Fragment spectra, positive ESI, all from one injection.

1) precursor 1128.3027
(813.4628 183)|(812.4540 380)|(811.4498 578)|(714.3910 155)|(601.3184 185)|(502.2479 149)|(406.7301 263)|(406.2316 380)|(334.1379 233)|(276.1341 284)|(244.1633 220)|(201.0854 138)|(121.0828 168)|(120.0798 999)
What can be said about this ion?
Formula: undetermined. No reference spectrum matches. Observed at 6.4 min.

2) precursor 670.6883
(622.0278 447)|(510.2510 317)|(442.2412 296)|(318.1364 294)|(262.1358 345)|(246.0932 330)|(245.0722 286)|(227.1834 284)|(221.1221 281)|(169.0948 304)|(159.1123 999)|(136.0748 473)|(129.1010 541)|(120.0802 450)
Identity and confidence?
Formula: undetermined. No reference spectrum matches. Observed at 6.2 min.

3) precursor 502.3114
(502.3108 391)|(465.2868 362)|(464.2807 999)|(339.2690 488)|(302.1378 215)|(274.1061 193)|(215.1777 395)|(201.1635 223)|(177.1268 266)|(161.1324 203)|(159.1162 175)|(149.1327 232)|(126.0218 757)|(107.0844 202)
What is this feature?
Small ions: 161.1324 C12H17+, 159.1162 C12H15+, 107.0844 C8H11+. Formula: undetermined. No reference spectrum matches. Observed at 6.4 min.

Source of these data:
Sample origin: Mus musculus
Mass spectrometer: maXis
Preparation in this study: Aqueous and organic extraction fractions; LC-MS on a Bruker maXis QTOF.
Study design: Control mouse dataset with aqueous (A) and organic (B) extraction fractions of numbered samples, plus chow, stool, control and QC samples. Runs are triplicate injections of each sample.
Extract: aqueous
Project: Mouse dataset
Repository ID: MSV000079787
